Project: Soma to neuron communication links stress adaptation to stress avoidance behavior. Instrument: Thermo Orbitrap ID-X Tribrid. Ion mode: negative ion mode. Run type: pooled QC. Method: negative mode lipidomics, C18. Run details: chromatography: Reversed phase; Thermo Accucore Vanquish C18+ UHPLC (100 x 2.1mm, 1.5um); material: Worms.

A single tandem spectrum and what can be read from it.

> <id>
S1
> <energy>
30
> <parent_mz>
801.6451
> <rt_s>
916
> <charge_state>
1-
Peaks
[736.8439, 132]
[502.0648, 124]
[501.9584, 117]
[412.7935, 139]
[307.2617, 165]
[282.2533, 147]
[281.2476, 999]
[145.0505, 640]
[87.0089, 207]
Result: No formula scored well. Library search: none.
